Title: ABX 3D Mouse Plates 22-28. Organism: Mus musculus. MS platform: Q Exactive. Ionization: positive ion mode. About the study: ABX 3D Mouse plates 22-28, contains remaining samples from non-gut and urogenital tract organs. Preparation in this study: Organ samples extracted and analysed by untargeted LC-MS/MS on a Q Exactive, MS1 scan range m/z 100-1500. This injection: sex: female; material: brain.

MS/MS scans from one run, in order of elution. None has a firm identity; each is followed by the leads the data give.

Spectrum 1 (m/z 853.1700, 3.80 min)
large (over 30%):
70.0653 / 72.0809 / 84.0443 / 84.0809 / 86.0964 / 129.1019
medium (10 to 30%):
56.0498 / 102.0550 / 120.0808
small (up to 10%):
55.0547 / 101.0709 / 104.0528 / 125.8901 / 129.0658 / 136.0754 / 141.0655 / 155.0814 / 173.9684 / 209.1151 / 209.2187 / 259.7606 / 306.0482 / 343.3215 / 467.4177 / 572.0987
Fragments with one fitting formula: 155.0814 C7H11N2O2+, 141.0655 C6H9N2O2+, 136.0754 C8H10NO+, 129.1019 C6H13N2O+, 129.0658 C5H9N2O2+, 120.0808 C8H10N+, 102.0550 C4H8NO2+, 101.0709 C4H9N2O+, 86.0964 C5H12N+, 84.0809 C5H10N+, 84.0443 C4H6NO+, 72.0809 C4H10N+, 70.0653 C4H8N+, 56.0498 C3H6N+, 55.0547 C4H7+.

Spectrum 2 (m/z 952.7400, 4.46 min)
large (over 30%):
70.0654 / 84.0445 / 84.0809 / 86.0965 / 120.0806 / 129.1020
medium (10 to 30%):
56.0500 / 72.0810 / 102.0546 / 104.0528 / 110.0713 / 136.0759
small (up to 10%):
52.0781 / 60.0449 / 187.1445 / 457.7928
Fragments with one fitting formula: 136.0759 C8H10NO+, 129.1020 C6H13N2O+, 120.0806 C8H10N+, 110.0713 C5H8N3+, 102.0546 C4H8NO2+, 86.0965 C5H12N+, 84.0809 C5H10N+, 84.0445 C4H6NO+, 72.0810 C4H10N+, 70.0654 C4H8N+.

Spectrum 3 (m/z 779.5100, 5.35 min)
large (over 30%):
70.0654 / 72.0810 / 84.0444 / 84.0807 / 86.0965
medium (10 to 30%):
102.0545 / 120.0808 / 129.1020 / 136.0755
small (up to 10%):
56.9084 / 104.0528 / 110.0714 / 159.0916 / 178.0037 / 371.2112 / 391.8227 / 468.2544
Fragments with one fitting formula: 159.0916 C10H11N2+, 136.0755 C8H10NO+, 129.1020 C6H13N2O+, 120.0808 C8H10N+, 110.0714 C5H8N3+, 102.0545 C4H8NO2+, 86.0965 C5H12N+, 84.0807 C5H10N+, 84.0444 C4H6NO+, 72.0810 C4H10N+, 70.0654 C4H8N+.

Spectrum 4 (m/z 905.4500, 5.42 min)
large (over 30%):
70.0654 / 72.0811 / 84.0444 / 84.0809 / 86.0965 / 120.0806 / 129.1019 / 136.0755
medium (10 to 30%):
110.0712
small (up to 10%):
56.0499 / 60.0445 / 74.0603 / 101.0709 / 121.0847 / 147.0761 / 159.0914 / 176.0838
Fragments with one fitting formula: 159.0914 C10H11N2+, 136.0755 C8H10NO+, 129.1019 C6H13N2O+, 120.0806 C8H10N+, 110.0712 C5H8N3+, 101.0709 C4H9N2O+, 86.0965 C5H12N+, 84.0809 C5H10N+, 84.0444 C4H6NO+, 74.0603 C3H8NO+, 72.0811 C4H10N+, 70.0654 C4H8N+, 56.0499 C3H6N+.

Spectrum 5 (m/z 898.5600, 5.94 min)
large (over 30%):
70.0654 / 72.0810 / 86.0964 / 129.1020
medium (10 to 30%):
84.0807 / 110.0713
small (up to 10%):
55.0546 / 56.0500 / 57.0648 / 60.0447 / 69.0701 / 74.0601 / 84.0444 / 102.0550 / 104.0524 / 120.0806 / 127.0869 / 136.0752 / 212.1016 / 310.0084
Fragments with one fitting formula: 136.0752 C8H10NO+, 129.1020 C6H13N2O+, 120.0806 C8H10N+, 110.0713 C5H8N3+, 86.0964 C5H12N+, 84.0807 C5H10N+, 84.0444 C4H6NO+, 72.0810 C4H10N+, 70.0654 C4H8N+.

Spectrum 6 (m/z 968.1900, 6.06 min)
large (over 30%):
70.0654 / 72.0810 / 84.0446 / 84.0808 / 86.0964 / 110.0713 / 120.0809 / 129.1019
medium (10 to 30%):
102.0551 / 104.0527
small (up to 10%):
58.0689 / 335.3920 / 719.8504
Fragments with one fitting formula: 129.1019 C6H13N2O+, 120.0809 C8H10N+, 110.0713 C5H8N3+, 102.0551 C4H8NO2+, 86.0964 C5H12N+, 84.0808 C5H10N+, 84.0446 C4H6NO+, 72.0810 C4H10N+, 70.0654 C4H8N+.

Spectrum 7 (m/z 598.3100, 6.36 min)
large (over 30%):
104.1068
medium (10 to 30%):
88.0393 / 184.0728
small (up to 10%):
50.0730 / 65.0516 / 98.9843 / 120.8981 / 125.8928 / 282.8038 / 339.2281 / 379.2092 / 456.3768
Fragments with one fitting formula: 104.1068 C5H14NO+, 88.0393 C3H6NO2+. Tentative formulas, best first: C28H50NNaO9P+ (71% of fragment height).

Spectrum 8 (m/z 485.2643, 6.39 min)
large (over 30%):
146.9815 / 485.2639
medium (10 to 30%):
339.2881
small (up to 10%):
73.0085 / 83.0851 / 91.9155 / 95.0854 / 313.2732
Fragments with one fitting formula: 95.0854 C7H11+, 83.0851 C6H11+.

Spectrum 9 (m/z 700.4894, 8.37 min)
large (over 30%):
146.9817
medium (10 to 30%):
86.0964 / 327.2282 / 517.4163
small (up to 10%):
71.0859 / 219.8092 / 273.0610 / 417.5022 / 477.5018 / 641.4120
Probably PC 28:0, C36H72NO8P, as [M+Na]+. Estimated probability 0.90.
Fragment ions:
  477.5018: C33H65O+
  146.9817: C2H5NaO4P+
  86.0964: C5H12N+
  71.0859: C5H11+

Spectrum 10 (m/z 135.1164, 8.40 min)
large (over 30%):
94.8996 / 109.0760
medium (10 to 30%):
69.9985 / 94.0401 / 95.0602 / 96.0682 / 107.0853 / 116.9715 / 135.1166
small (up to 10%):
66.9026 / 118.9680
Composition C10H15+; not identified further. A better scan would help confirm this.

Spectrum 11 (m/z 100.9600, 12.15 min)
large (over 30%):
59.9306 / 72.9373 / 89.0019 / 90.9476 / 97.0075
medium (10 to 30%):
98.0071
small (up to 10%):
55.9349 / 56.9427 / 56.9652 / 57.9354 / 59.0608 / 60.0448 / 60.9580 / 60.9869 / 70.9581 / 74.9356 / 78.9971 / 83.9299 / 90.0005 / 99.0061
Reads as inorganic or metal-containing ion. Estimated probability 0.80.
